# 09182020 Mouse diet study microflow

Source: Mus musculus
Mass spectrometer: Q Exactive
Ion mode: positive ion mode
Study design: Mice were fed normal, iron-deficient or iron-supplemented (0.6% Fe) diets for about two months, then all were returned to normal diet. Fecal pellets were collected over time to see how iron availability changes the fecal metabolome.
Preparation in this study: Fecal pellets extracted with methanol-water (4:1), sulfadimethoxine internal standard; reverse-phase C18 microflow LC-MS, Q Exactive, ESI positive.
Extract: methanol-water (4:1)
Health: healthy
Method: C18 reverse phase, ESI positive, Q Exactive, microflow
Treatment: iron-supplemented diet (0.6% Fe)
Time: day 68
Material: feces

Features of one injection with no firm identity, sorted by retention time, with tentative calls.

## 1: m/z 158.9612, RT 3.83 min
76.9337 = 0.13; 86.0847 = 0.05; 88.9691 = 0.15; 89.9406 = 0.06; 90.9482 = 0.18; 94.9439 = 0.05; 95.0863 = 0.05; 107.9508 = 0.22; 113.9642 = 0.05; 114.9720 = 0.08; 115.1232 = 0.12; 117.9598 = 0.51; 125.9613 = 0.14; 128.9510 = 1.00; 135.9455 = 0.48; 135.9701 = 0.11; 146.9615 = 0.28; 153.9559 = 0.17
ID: Reads as inorganic or metal-containing ion. Estimated probability 0.80.

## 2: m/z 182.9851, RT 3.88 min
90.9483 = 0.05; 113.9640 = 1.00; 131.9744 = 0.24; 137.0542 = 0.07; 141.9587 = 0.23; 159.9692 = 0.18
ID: Reads as inorganic or metal-containing ion. Estimated probability 0.80.

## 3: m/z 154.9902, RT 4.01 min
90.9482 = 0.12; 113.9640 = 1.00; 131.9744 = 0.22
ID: Reads as inorganic or metal-containing ion. Estimated probability 0.80.

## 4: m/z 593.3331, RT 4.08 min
285.1607 = 0.07 (C17H21N2O2+); 343.1653 = 0.45 (C19H23N2O4+); 344.1730 = 1.00 (C19H24N2O4+•); 468.2487 = 0.15; 469.2568 = 0.04; 593.3331 = 0.51 (C33H45N4O6+ precursor)
ID: Ion C33H45N4O6+, likely [M+H]+ of C33H44N4O6; structure open. Class: Tetrapyrroles and derivatives. Estimated probability 0.74.
Possible structures for C33H44N4O6 [M+H]+ (probability): CCC1=C(C)C(Cc2[nH]c(C=C3N=C(CC4NC(=O)C(C)C4CC)C(C)=C3CCC(=O)O)c(CCC(=O)O)c2C)NC1=O (in silico) 16%; none of these 84%

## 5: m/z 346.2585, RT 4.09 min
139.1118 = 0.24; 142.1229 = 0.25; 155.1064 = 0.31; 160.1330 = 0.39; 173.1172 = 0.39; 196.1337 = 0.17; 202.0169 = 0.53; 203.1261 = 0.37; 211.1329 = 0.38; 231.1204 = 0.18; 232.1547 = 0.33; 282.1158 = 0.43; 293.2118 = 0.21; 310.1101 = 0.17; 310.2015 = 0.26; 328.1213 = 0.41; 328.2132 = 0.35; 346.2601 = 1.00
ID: Ion formula C18H36NO5+; adduct and structure open. This scan alone may not settle the call.

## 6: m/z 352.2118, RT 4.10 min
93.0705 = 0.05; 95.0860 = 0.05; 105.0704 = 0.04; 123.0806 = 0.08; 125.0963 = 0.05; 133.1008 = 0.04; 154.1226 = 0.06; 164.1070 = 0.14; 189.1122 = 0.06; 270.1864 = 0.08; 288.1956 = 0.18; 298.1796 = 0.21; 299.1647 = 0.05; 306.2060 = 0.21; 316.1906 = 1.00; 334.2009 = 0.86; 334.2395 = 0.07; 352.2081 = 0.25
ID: Ion formula C19H30NO5+; adduct and structure open.

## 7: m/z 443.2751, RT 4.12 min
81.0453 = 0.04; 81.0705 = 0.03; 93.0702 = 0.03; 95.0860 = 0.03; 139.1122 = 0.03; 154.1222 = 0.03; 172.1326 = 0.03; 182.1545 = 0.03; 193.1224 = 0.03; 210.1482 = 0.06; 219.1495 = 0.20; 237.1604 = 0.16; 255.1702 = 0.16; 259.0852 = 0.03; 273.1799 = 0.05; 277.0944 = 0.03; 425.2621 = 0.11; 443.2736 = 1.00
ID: Small ions: 139.1122 C9H15O+, 95.0860 C7H11+, 93.0702 C7H9+, 81.0705 C6H9+, 81.0453 C4H5N2+.

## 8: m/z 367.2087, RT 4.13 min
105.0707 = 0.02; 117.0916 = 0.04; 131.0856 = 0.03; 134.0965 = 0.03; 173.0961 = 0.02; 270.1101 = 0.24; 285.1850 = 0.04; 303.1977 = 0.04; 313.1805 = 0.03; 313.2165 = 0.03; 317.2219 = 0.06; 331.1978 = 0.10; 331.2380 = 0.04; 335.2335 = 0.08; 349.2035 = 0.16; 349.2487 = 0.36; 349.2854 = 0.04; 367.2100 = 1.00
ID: Ion formula probably C18H32NaO6+. The call may need more than this one scan.

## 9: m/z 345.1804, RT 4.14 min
81.0705 = 0.06 (C6H9+); 95.0859 = 0.06 (C7H11+); 99.0807 = 0.04 (C6H11O+); 105.0703 = 0.07 (C8H9+); 117.0373 = 0.19; 131.0856 = 0.05 (C10H11+); 135.0805 = 0.04 (C9H11O+); 202.1227 = 1.00 (C13H16NO+ loss of C6H9NO3); 230.1176 = 0.54 (C14H16NO2+ loss of C5H9NO2); 273.1863 = 0.07 (C18H25O2+ loss of CN2O2); 291.1962 = 0.14; 309.2069 = 0.04
ID: Ion formula probably C19H25N2O4+. The call may need more than this one scan. Estimated probability 0.57.
Possible structures for C19H24N2O4 [M+H]+ (probability): CC(C)C(NC(=O)C=Cc1ccccc1)C(=O)N1CCCC1C(=O)O 9%; O=C(O)C1CCCN1C(=O)C1CCCN1C(=O)CCc1ccccc1 (in silico) 4%; none of these 87%

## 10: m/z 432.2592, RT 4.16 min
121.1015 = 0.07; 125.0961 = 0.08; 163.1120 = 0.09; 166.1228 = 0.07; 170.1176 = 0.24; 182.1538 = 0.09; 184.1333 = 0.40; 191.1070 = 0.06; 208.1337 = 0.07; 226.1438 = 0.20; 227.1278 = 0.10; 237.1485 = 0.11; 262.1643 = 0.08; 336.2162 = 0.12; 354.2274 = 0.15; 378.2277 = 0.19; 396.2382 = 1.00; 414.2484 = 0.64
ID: Small ions: 166.1228 C10H16NO+, 163.1120 C11H15O+, 125.0961 C8H13O+.

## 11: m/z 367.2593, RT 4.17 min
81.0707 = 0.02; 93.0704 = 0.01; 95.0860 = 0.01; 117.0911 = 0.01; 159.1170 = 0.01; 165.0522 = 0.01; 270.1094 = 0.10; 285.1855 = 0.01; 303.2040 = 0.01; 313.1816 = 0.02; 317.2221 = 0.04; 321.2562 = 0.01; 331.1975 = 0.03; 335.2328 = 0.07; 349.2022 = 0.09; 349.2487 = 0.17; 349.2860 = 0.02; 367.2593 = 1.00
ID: Ion formula probably C20H35N2O4+.

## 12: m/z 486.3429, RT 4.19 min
81.0706 = 0.06 (C6H9+); 95.0861 = 0.11 (C7H11+); 97.1017 = 0.07 (C7H13+); 140.1073 = 0.08 (C8H14NO+); 158.1176 = 0.23 (C8H16NO2+); 168.1386 = 0.10 (C10H18NO+); 184.1327 = 0.07; 200.1283 = 0.29 (C10H18NO3+); 202.1448 = 0.06 (C10H20NO3+); 211.1329 = 0.18 (C12H19O3+); 293.2118 = 0.19 (C18H29O3+ loss of C8H19NO4); 294.2442 = 0.08 (C18H32NO2+ loss of C8H16O5); 298.2010 = 0.40; 312.2543 = 0.10 (C18H34NO3+ loss of C8H14O4); 356.2456 = 0.07; 450.3225 = 0.25 (C26H44NO5+ loss of 2 H2O); 468.3332 = 0.12 (C26H46NO6+ loss of H2O); 486.3429 = 1.00 (C26H48NO7+ precursor)
ID: Ion formula probably C26H48NO7+. Estimated probability 0.51.

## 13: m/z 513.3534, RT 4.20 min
187.1443 = 0.04 (C9H19N2O2+); 213.1242 = 0.06 (C10H17N2O3+); 305.2219 = 0.17; 323.2331 = 1.00 (C18H31N2O3+ loss of C9H18O4); 377.2440 = 0.15; 395.2541 = 0.86 (C21H35N2O5+ loss of C6H14O2); 459.3198 = 0.06; 477.3324 = 0.33 (C27H45N2O5+ loss of 2 H2O); 495.3434 = 0.84 (C27H47N2O6+ loss of H2O); 513.3549 = 0.70 (C27H49N2O7+ precursor)
ID: Ion formula probably C27H49N2O7+. Estimated probability 0.66.

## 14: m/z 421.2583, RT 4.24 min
81.0706 = 0.15 (C6H9+); 95.0862 = 0.20 (C7H11+); 107.0858 = 0.15 (C8H11+); 145.1010 = 0.12 (C11H13+); 157.1013 = 0.14 (C12H13+); 159.1170 = 0.15 (C12H15+); 183.1167 = 0.16 (C14H15+); 199.1479 = 0.13 (C15H19+); 249.1677 = 0.21; 303.2105 = 0.14; 321.2208 = 0.37; 339.2331 = 0.26 (C23H31O2+ loss of CH6O4); 349.2163 = 0.66 (C24H29O2+ loss of H8O4); 357.2436 = 0.11 (C23H33O3+ loss of CH2O2 + H2O); 367.2267 = 1.00; 385.2383 = 0.76 (C24H33O4+ loss of 2 H2O); 403.2498 = 0.65 (C24H35O5+ loss of H2O); 421.2609 = 0.76 (C24H37O6+ precursor)
ID: Ion formula C24H37O6+; adduct and structure open. Class: Steroids and steroid derivatives. Estimated probability 1.00.

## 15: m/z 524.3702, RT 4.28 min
148.0044 = 0.01; 207.8568 = 0.01; 237.1610 = 0.03 (C13H21N2O2+); 293.2228 = 0.03 (C17H29N2O2+); 295.2393 = 0.04 (C17H31N2O2+); 340.7003 = 0.01; 351.2308 = 0.01; 353.2503 = 0.01; 365.2447 = 0.03 (C20H33N2O4+ loss of C8H17NO2); 367.2621 = 0.02; 445.8034 = 0.01; 461.3364 = 0.09; 478.3640 = 0.21 (C27H48N3O4+ loss of CH2O2); 479.3513 = 0.04; 496.3746 = 0.26 (C27H50N3O5+ loss of CO); 506.3603 = 0.18 (C28H48N3O5+ loss of H2O); 512.6190 = 0.01; 524.3715 = 1.00 (C28H50N3O6+ precursor)
ID: Ion formula probably C28H50N3O6+. Another ion of the same compound would help confirm this. Estimated probability 0.76.

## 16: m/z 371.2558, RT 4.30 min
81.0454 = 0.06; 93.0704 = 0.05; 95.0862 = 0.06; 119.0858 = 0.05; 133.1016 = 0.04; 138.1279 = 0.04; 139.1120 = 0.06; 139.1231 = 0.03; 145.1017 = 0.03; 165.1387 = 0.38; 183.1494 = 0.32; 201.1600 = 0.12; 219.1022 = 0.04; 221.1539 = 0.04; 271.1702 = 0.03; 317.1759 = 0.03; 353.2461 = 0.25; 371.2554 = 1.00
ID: Mass differences fit H2O to 353.2461. Small ions: 165.1387 C10H17N2+, 145.1017 C11H13+, 139.1231 C8H15N2+, 139.1120 C9H15O+, 138.1279 C9H16N+, 119.0858 C9H11+, 95.0862 C7H11+, 93.0704 C7H9+, 81.0454 C4H5N2+.

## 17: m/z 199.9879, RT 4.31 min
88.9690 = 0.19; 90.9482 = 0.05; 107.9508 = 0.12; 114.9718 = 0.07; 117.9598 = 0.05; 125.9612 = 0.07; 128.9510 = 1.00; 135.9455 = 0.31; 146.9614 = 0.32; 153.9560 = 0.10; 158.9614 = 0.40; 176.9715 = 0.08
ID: Reads as inorganic or metal-containing ion. Estimated probability 0.80.

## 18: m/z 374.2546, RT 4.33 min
81.0705 = 0.11 (C6H9+); 93.0705 = 0.09 (C7H9+); 95.0860 = 0.09 (C7H11+); 97.1018 = 0.07 (C7H13+); 107.0858 = 0.10 (C8H11+); 109.1015 = 0.11 (C8H13+); 125.0964 = 0.11 (C8H13O+); 133.1012 = 0.15; 151.1118 = 0.16 (C10H15O+); 168.1385 = 1.00 (C10H18NO+); 169.1230 = 0.07 (C10H17O2+); 170.1182 = 0.28 (C9H16NO2+); 186.1490 = 0.46 (C10H20NO2+ loss of C9H16O4); 189.1125 = 0.07 (C9H17O4+ loss of C10H19NO2); 204.1590 = 0.07; 338.2323 = 0.60; 356.2414 = 0.98; 374.2520 = 0.11 (C19H36NO6+ precursor)
ID: Ion formula probably C19H36NO6+. Estimated probability 0.69.

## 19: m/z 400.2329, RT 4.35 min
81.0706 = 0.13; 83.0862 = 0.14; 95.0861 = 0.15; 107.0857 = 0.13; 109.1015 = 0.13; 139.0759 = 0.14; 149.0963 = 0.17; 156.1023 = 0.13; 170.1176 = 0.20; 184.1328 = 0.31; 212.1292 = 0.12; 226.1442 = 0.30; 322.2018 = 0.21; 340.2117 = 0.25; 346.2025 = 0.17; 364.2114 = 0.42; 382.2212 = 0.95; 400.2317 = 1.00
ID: Mass differences fit 3 H2O to 346.2025. Small ions: 156.1023 C8H14NO2+, 149.0963 C10H13O+, 139.0759 C8H11O2+, 109.1015 C8H13+, 107.0857 C8H11+, 95.0861 C7H11+, 83.0862 C6H11+, 81.0706 C6H9+.

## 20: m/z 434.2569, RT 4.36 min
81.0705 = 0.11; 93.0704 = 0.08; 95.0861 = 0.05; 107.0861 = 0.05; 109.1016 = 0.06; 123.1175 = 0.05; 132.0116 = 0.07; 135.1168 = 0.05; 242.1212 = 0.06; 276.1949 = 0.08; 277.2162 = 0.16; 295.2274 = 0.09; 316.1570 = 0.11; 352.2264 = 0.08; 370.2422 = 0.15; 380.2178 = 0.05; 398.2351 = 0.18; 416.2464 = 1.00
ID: Ion C21H40NO6S+, likely [M+H]+ of C21H39NO6S; structure open.

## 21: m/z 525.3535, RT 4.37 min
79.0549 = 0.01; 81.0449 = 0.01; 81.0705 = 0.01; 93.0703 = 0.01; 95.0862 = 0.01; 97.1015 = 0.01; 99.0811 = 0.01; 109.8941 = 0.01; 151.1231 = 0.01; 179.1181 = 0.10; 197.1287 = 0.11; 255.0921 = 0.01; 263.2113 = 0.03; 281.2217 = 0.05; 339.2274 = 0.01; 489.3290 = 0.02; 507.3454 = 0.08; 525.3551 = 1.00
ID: Mass differences fit H2O to 507.3454. Small ions: 151.1231 C9H15N2+, 99.0811 C6H11O+, 97.1015 C7H13+, 95.0862 C7H11+, 93.0703 C7H9+, 81.0705 C6H9+, 81.0449 C4H5N2+, 79.0549 C6H7+.

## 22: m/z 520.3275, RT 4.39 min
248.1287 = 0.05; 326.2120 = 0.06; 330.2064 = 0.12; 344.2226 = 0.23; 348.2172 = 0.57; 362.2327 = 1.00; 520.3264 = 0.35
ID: Ranked ion formulas (unconfirmed): C29H46NO7+ (95% of fragment height). If C29H46NO7+: main product ions: 362.2327 C21H32NO4+, 348.2172 C20H30NO4+, 344.2226 C21H30NO3+, 330.2064 C20H28NO3+, 326.2120 C21H28NO2+, 248.1287 C14H18NO3+.

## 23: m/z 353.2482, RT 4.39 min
81.0704 = 0.09 (C6H9+); 95.0861 = 0.10 (C7H11+); 105.0703 = 0.08 (C8H9+); 107.0859 = 0.07 (C8H11+); 145.1013 = 0.07 (C11H13+); 157.1013 = 0.10 (C12H13+ loss of C12H20O2); 159.1170 = 0.08 (C12H15+ loss of C12H18O2); 183.1167 = 0.07 (C14H15+ loss of C10H18O2); 211.1481 = 0.10 (C16H19+ loss of C8H14O2); 225.1637 = 0.07 (C17H21+ loss of C7H12O2); 235.1474 = 0.10; 271.1693 = 0.13 (C18H23O2+ loss of C6H10); 317.1761 = 0.07; 317.2232 = 0.08; 335.1899 = 0.08; 335.2353 = 0.19; 335.2719 = 0.09; 353.2468 = 1.00 (C24H33O2+ precursor)
ID: Ion formula C24H33O2+; adduct and structure open. Class: Steroids and steroid derivatives. This scan alone may not settle the call. Estimated probability 0.97.

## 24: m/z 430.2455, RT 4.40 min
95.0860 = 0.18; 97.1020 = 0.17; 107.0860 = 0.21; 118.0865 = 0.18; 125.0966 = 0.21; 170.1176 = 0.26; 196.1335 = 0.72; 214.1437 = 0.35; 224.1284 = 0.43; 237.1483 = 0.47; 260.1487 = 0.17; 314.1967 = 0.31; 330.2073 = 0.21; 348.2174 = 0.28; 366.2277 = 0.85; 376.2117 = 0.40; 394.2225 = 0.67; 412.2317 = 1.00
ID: Small ions: 125.0966 C8H13O+, 118.0865 C5H12NO2+, 107.0860 C8H11+, 97.1020 C7H13+, 95.0860 C7H11+.

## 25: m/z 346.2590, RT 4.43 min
81.0704 = 0.27 (C6H9+); 93.0705 = 0.11 (C7H9+); 95.0860 = 0.12 (C7H11+); 109.1016 = 0.13 (C8H13+); 139.1120 = 0.12 (C9H15O+); 140.1434 = 0.28 (C9H18N+); 142.1228 = 0.16 (C8H16NO+); 155.1068 = 0.24 (C9H15O2+ loss of C9H21NO3); 158.1538 = 0.42 (C9H20NO+ loss of C9H16O4); 160.1333 = 0.13 (C8H18NO2+ loss of C10H18O3); 170.1179 = 0.16 (C9H16NO2+ loss of C9H20O3); 173.1173 = 0.35 (C9H17O3+ loss of C9H19NO2); 211.1332 = 0.13; 212.1645 = 0.13 (C12H22NO2+ loss of C6H14O3); 232.1549 = 0.23 (C11H22NO4+ loss of C7H14O); 310.2372 = 0.28; 328.2484 = 0.82 (C18H34NO4+ loss of H2O); 346.2590 = 1.00 (C18H36NO5+ precursor)
ID: Ion C18H36NO5+, likely [M+H]+ of C18H35NO5; structure open. This scan alone may not settle the call. Estimated probability 0.79.
